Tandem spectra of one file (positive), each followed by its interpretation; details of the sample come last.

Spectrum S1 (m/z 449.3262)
271.210 100
395.295 88 C27H39O2+ loss of 3 H2O
413.305 80 C27H41O3+ loss of 2 H2O
148.006 71
253.195 69
81.071 68 C6H9+
95.086 67 C7H11+
159.117 63 C12H15+
109.101 58 C8H13+
107.085 51 C8H11+
211.149 50 C16H19+
76.040 48
121.103 45
145.101 44 C11H13+
Result: The ion is C27H45O5+. This scan alone may not settle the call. Estimated probability 0.96. It comes off at 219 s.
Candidates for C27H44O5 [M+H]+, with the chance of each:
  CC1CCC2(OC1)OC1CC3C4CC(O)C5CC(O)CCC5(C)C4CCC3(C)C1C2(C)O 13%
  not listed 87%

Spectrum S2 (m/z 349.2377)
313.215 100 C21H29O2+ loss of 2 H2O
331.225 93 C21H31O3+ loss of H2O
126.022 78
161.132 62 C12H17+ loss of C9H16O4
81.070 53 C6H9+
149.133 48 C11H17+
147.117 39 C11H15+
285.189 39
285.123 37
175.148 36 C13H19+ loss of C8H14O4
109.101 36 C8H13+
267.215 36
166.089 34
303.195 33 C19H27O3+ loss of C2H6O
Result: Likely formula C21H32O4 ([M+H]+, ion C21H33O4+). Estimated probability 0.71. It comes off at 218 s.
Candidates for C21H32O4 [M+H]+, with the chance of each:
  Alfadolone, CC12CC(=O)C3C(CCC4CC(O)CCC43C)C1CCC2C(=O)CO 38%
  CC(=O)C1(O)CCC2C3CCC4CC(O)CCC4(C)C3C(=O)CC21C 10%
  not listed 52%

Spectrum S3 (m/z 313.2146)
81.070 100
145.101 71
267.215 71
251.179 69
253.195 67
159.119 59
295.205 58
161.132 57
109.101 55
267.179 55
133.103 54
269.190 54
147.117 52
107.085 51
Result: Mass differences fit H2O to 295.205, C2H4O2 to 253.195. Small ions: 161.132 C12H17+, 147.117 C11H15+, 145.101 C11H13+, 109.101 C8H13+, 107.085 C8H11+, 81.070 C6H9+. No formula scored well. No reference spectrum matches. It comes off at 218 s.

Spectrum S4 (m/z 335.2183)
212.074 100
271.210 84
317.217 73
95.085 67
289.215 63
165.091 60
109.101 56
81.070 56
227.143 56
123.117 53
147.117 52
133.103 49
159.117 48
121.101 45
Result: Small ions: 123.117 C9H15+, 121.101 C9H13+, 109.101 C8H13+, 95.085 C7H11+, 81.070 C6H9+. No formula scored well. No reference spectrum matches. It comes off at 216 s.

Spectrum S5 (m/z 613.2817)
462.267 100 C22H40NO9+ loss of C4H9NOS2
337.252 50
126.022 48 C2H8NO3S+
480.278 34 C22H42NO10+ loss of C4H7NS2
463.271 31
319.241 25
209.133 19
227.143 18 C16H19O+
498.289 17
208.064 15 C7H14NO4S+
338.255 14
481.281 12
213.164 10 C16H21+
159.117 8 C12H15+
Result: Tentatively 3-Sulfocholyltaurine, CC(CCC(=O)NCCS(=O)(=O)O)C1CCC2C3C(O)CC4CC(OS(=O)(=O)O)CCC4(C)C3CC(O)C12C or a related isomer (C26H45NO10S2, [M+NH4]+). Estimated probability 0.52. It comes off at 219 s.
Candidates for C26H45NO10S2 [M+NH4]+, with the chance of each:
  3-Sulfocholyltaurine, CC(CCC(=O)NCCS(=O)(=O)O)C1CCC2C3C(O)CC4CC(OS(=O)(=O)O)CCC4(C)C3CC(O)C12C 28%
  CC(CCC(=O)NCCS(=O)(=O)O)C1CCC2C3C(OS(=O)(=O)O)CC4CC(O)CCC4(C)C3CC(O)C12C 14%
  CC(CCC(=O)NCCS(=O)(=O)O)C1CCC2C3C(O)CC4CC(O)CCC4(C)C3CC(OS(=O)(=O)O)C12C (in silico) 3%
  not listed 55%

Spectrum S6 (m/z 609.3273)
180.102 100 C10H14NO2+
303.169 40 C17H23N2O3+
181.105 11
124.076 11 C7H10NO+
304.173 8
317.149 3
484.245 2
182.081 2
164.070 2
Result: Tentative composition C33H45N4O7+. Likely class: Tetrapyrroles and derivatives. Estimated probability 0.87. It comes off at 217 s.

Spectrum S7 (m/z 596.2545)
462.267 100 C22H40NO9+ loss of C4H6OS2
126.022 92 C2H8NO3S+
337.252 75 C24H33O+
319.241 37 C24H31+
209.133 33 C16H17+
463.271 32
227.143 29 C16H19O+
208.064 26 C7H14NO4S+
338.255 20
199.148 19 C15H19+
213.164 16 C16H21+
159.117 14 C12H15+
227.178 13 C17H23+
480.278 11 C22H42NO10+ loss of C4H4S2
Result: Tentatively 3-Sulfocholyltaurine, CC(CCC(=O)NCCS(=O)(=O)O)C1CCC2C3C(O)CC4CC(OS(=O)(=O)O)CCC4(C)C3CC(O)C12C or a related isomer (C26H45NO10S2, [M+H]+). Likely class: Steroids and steroid derivatives. Estimated probability 0.52. It comes off at 218 s.
Candidates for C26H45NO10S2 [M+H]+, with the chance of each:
  3-Sulfocholyltaurine, CC(CCC(=O)NCCS(=O)(=O)O)C1CCC2C3C(O)CC4CC(OS(=O)(=O)O)CCC4(C)C3CC(O)C12C 40%
  CC(CCC(=O)NCCS(=O)(=O)O)C1CCC2C3C(OS(=O)(=O)O)CC4CC(O)CCC4(C)C3CC(O)C12C 13%
  CC(CCC(=O)NCCS(=O)(=O)O)C1CCC2C3C(OS(=O)(=O)O)C(O)C4CC(O)CCC4(C)C3CCC12C 6%
  not listed 41%

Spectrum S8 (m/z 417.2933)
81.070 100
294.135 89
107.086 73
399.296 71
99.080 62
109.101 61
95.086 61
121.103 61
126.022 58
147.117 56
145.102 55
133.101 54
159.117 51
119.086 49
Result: Small ions: 159.117 C12H15+, 147.117 C11H15+, 145.102 C11H13+, 133.101 C10H13+, 119.086 C9H11+, 109.101 C8H13+, 107.086 C8H11+, 95.086 C7H11+, 81.070 C6H9+. No formula scored well. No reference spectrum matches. It comes off at 213 s.

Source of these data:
Source: Mus musculus
Instrument: Q-Exactive
Preparation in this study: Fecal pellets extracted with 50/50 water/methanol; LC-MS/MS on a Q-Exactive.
Extract: 50/50 water/methanol
Medium: high-fat diet
Setting: On counter
Dose: 6 weeks
Material: feces
Time: collection 6
Cage: 8
Genotype: LDLR knockout
Treatment: room air control
Latitude and longitude as deposited: 32.84 N, 117.26 W
Dataset: Mouse Fecal Metabolites
